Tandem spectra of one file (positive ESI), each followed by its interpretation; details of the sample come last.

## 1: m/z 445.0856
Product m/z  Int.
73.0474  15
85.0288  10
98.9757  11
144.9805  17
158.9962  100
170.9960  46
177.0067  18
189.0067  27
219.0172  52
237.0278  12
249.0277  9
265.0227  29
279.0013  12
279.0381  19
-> Mass differences fit C6H12O6 to 265.0227. Low-mass fragments fit 85.0288 C4H5O2+. Candidate ion formulas, none certain: C16H23NaO11P+ (score 0.17, explains 91%). It comes off at 1.5 min.

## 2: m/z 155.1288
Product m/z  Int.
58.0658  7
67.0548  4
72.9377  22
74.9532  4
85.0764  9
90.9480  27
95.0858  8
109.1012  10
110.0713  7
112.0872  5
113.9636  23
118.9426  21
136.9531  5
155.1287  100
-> Ion formula probably C7H15N4+. Some main peaks are unassigned, so the spectrum may be mixed. It comes off at 1.3 min.

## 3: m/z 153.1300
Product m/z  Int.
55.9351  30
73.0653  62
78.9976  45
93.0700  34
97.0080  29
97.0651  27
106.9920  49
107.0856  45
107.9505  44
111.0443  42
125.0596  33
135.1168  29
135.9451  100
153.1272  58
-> No annotation. It comes off at 5.5 min.

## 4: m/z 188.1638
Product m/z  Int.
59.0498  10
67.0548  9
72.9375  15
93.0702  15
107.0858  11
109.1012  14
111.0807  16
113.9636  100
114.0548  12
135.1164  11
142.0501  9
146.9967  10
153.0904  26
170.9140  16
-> Ion formula probably C10H22NO2+. Some main peaks are unassigned, so the spectrum may be mixed. It comes off at 2.4 min.

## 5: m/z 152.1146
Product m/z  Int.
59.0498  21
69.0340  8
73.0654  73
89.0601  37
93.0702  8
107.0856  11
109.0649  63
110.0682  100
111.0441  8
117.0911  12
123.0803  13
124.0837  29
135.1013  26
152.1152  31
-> The ion is C10H15O+. The selected precursor is its M+1 isotope peak. It comes off at 1.5 min.

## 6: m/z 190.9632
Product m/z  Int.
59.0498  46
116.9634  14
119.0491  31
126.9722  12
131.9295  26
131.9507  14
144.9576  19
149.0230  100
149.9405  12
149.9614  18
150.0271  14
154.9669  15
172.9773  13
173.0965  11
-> Mass differences fit CH2O2 to 144.9576, C2H2O3 to 116.9634. It comes off at 0.1 min.

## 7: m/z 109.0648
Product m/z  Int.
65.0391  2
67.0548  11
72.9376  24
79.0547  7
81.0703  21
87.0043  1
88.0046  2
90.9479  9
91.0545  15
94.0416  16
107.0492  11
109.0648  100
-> C7H9O+; most likely C7H8O as [M+H]+. No structure assigned. It comes off at 3.7 min.
Assigned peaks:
- m/z 65.0391 C5H5+ (C2H4O lost)
- m/z 67.0548 C5H7+ (C2H2O lost)
- m/z 79.0547 C6H7+ (CH2O lost)
- m/z 81.0703 C6H9+ (CO lost)
- m/z 91.0545 C7H7+ (H2O lost)
- m/z 94.0416 C6H6O+•
- m/z 109.0648 precursor

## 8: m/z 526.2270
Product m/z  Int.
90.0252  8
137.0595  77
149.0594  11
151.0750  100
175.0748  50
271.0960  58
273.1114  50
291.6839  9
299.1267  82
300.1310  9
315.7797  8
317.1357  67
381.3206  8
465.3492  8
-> [M+NH4]+ of C25H32O11; a weak lead is 4,7'-Epoxy-3'-methoxy-4',5,9,9'-lignanetetrol 9'-glucoside, COc1cc(C2Oc3c(O)cc(CCCO)cc3C2COC2OC(CO)C(O)C(O)C2O)ccc1O or something close to it. It comes off at 7.2 min.
Candidates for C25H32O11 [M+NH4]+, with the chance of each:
- 0.28 4,7'-Epoxy-3'-methoxy-4',5,9,9'-lignanetetrol 9'-glucoside, COc1cc(C2Oc3c(O)cc(CCCO)cc3C2COC2OC(CO)C(O)C(O)C2O)ccc1O
- 0.04 Massonianoside D, COc1cc(C2Oc3c(O)cc(CCCO)cc3C2CO)ccc1OC1OC(CO)C(O)C(O)C1O
- 0.68 not listed
Assigned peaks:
- m/z 137.0595 C8H9O2+
- m/z 149.0594 C9H9O2+
- m/z 151.0750 C9H11O2+
- m/z 175.0748 C11H11O2+
- m/z 271.0960 C16H15O4+
- m/z 273.1114 C16H17O4+
- m/z 299.1267 C18H19O4+

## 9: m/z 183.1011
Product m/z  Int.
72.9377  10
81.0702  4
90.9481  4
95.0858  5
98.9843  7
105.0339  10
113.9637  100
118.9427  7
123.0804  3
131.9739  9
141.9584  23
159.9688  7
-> Reads as inorganic or metal-containing ion. It comes off at 3.7 min.

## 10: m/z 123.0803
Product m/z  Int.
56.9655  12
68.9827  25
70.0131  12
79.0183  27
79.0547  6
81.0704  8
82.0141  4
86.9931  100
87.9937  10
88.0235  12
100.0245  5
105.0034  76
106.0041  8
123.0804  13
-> C8H11O+; most likely C8H10O as [M+H]+. No structure assigned. Some main peaks are unassigned, so the spectrum may be mixed. It comes off at 1.1 min.

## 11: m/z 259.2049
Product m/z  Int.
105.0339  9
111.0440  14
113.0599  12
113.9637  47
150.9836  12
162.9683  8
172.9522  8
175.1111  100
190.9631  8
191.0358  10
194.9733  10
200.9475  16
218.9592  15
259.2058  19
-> No confident match or formula. It comes off at 2.2 min.

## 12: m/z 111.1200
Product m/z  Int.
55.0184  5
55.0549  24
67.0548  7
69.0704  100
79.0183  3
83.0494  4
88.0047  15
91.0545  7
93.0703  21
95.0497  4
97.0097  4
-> No annotation. It comes off at 6.5 min.

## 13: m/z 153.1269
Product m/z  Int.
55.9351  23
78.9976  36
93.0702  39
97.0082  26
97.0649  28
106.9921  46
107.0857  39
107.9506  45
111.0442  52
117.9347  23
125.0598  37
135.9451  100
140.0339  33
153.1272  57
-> C10H17O+; most likely C10H16O as [M+H]+. No structure assigned. Some main peaks are unassigned, so the spectrum may be mixed. It comes off at 6.0 min.

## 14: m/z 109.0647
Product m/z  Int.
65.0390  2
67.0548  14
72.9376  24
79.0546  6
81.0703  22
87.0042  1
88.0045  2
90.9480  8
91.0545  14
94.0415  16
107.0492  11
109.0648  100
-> The ion is C7H9O+. It comes off at 4.8 min.
Assigned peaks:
- m/z 65.0390 C5H5+ (C2H4O lost)
- m/z 67.0548 C5H7+ (C2H2O lost)
- m/z 79.0546 C6H7+ (CH2O lost)
- m/z 81.0703 C6H9+ (CO lost)
- m/z 91.0545 C7H7+ (H2O lost)
- m/z 94.0415 C6H6O+•
- m/z 109.0648 precursor

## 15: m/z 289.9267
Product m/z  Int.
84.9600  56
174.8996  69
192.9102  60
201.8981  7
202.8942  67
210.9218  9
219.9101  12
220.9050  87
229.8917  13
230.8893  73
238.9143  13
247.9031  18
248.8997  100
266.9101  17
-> Reads as inorganic or metal-containing ion. It comes off at 1.1 min.

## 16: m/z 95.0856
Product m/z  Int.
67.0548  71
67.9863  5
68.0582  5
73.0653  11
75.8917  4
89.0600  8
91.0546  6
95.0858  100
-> The ion is C7H11+. This scan alone may not settle the call. It comes off at 0.3 min.
Candidates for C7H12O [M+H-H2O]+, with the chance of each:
- 0.12 2E,4Z-Heptadien-1-ol, CCC=CC=CCO
- 0.88 not listed
Assigned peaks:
- m/z 67.0548 C5H7+ (C2H4 lost)
- m/z 95.0858 precursor

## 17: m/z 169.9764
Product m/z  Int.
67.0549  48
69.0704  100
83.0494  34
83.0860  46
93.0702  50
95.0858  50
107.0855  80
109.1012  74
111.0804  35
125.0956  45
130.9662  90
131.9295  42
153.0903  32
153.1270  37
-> No confident match or formula. It comes off at 7.0 min.

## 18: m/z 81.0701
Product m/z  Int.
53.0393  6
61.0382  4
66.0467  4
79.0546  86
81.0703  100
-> The ion is C6H9+. This scan alone may not settle the call. It comes off at 6.8 min.

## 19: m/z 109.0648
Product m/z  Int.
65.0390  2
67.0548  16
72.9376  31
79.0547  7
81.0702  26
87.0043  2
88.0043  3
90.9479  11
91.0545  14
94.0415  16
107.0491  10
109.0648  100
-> The ion is C7H9O+. It comes off at 5.7 min.
Assigned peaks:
- m/z 65.0390 C5H5+ (C2H4O lost)
- m/z 67.0548 C5H7+ (C2H2O lost)
- m/z 79.0547 C6H7+ (CH2O lost)
- m/z 81.0702 C6H9+ (CO lost)
- m/z 91.0545 C7H7+ (H2O lost)
- m/z 94.0415 C6H6O+•
- m/z 109.0648 precursor

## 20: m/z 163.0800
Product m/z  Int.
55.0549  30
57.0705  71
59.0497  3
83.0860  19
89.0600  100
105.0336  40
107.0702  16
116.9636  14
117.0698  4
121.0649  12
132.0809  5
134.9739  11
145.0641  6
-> Low-mass fragments fit 89.0600 C4H9O2+, 83.0860 C6H11+, 57.0705 C4H9+, 55.0549 C4H7+. Possible markers: 89.0600 (polyethylene glycol unit). It comes off at 6.0 min.

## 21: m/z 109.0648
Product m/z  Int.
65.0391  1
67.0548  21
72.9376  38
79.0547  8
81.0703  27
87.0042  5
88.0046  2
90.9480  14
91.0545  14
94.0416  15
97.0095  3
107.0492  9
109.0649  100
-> C7H9O+; most likely C7H8O as [M+H]+. No structure assigned. It comes off at 0.9 min.
Assigned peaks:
- m/z 67.0548 C5H7+ (C2H2O lost)
- m/z 79.0547 C6H7+ (CH2O lost)
- m/z 81.0703 C6H9+ (CO lost)
- m/z 91.0545 C7H7+ (H2O lost)
- m/z 94.0416 C6H6O+•
- m/z 109.0649 precursor

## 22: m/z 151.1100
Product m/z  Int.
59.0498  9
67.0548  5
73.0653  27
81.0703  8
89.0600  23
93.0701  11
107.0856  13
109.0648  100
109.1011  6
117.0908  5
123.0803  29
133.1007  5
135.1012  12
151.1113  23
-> C10H15O+; most likely C10H14O as [M+H]+. No structure assigned. It comes off at 6.8 min.
Candidates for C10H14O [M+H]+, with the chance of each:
- 0.43 2-Methyl-5-(prop-1-en-2-yl)cyclohex-3-enone, C=C(C)C1C=CC(C)C(=O)C1
- 0.09 1s-(-)-Verbenone, CC1=CC(=O)C2CC1C2(C)C
- 0.04 Carvone, C=C(C)C1CC=C(C)C(=O)C1
- 0.44 not listed
Assigned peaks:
- m/z 59.0498 C3H7O+ (C7H8 lost)
- m/z 67.0548 C5H7+ (C5H8O lost)
- m/z 73.0653 C4H9O+ (C6H6 lost)
- m/z 81.0703 C6H9+ (C4H6O lost)
- m/z 93.0701 C7H9+ (C3H6O lost)
- m/z 107.0856 C8H11+ (C2H4O lost)
- m/z 109.0648 C7H9O+ (C3H6 lost)
- m/z 109.1011 C8H13+ (C2H2O lost)
- m/z 123.0803 C8H11O+ (C2H4 lost)
- m/z 133.1007 C10H13+ (H2O lost)
- m/z 151.1113 precursor

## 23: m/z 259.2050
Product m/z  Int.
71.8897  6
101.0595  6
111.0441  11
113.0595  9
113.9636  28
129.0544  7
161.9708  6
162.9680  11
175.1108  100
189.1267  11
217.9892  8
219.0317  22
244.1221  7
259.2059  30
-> The ion is C18H27O+. This scan alone may not settle the call. It comes off at 5.6 min.
Candidates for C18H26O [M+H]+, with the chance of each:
- 0.30 Tonalide, CC(=O)c1cc2c(cc1C)C(C)(C)C(C)CC2(C)C
- 0.15 traseolide, CC(=O)c1cc2c(cc1C)C(C)(C)C(C)C2C(C)C
- 0.09 CC(=O)c1cc2c(cc1C)C(C)(C)CC(C)C2(C)C
- 0.46 not listed
Assigned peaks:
- m/z 175.1108 C12H15O+ (C6H12 lost)
- m/z 189.1267 C13H17O+ (C5H10 lost)
- m/z 259.2059 precursor

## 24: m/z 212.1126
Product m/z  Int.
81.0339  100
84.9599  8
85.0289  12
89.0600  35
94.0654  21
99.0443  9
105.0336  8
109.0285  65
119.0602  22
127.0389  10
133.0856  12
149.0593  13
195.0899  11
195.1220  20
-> Candidate ion formulas, none certain: C7H18NO6+ (score 0.70, explains 67%). If right, neutral C7H14O6, [M+NH4]+. If C7H18NO6+: peaks explained: 133.0856 C6H13O3+, 127.0389 C6H7O3+, 109.0285 C6H5O2+, 105.0336 C7H5O+, 99.0443 C5H7O2+, 89.0600 C4H9O2+, 85.0289 C4H5O2+, 81.0339 C5H5O+. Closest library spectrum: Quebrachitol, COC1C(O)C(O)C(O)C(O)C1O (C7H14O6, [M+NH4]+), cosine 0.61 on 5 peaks; too weak to name it. It comes off at 1.6 min.

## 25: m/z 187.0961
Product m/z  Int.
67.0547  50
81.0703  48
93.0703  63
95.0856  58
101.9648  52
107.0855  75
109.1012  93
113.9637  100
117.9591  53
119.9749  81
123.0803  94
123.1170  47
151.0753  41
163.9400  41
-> C9H15O4+; most likely C9H14O4 as [M+H]+. No structure assigned. It comes off at 6.6 min.
Assigned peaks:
- m/z 67.0547 C5H7+ (C4H8O4 lost)
- m/z 81.0703 C6H9+ (C3H6O4 lost)
- m/z 93.0703 C7H9+ (C2H6O4 lost)
- m/z 95.0856 C7H11+ (C2H4O4 lost)
- m/z 107.0855 C8H11+ (CH4O4 lost)
- m/z 109.1012 C8H13+ (CH2O4 lost)
- m/z 123.0803 C8H11O+ (CH2O2 + H2O lost)
- m/z 151.0753 C9H11O2+ (2 H2O lost)

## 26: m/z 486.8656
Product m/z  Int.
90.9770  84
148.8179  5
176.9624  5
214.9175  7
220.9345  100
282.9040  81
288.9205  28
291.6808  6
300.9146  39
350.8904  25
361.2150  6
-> Reads as inorganic or metal-containing ion. It comes off at 1.3 min.

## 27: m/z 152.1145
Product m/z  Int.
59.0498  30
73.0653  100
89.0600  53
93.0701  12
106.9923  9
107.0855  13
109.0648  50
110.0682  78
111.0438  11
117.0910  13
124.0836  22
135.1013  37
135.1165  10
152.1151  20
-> The ion is C10H15O+. The selected precursor is its M+1 isotope peak. It comes off at 6.7 min.

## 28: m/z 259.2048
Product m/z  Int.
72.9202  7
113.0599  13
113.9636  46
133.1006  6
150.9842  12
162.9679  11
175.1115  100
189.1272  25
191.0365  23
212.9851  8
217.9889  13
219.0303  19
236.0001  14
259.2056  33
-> Low-mass fragments fit 133.1006 C10H13+. It comes off at 0.8 min.

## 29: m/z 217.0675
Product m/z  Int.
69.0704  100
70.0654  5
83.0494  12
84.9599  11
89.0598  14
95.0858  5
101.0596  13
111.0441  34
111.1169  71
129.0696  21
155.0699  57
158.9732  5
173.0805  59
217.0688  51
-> C7H14NaO6+; most likely C7H14O6 as [M+Na]+. No structure assigned. It comes off at 1.4 min.

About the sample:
Listed for the study as a whole: Bacteria, Fungi
Instrument: Q Exactive Plus
Material: building material coupon swab
Setting: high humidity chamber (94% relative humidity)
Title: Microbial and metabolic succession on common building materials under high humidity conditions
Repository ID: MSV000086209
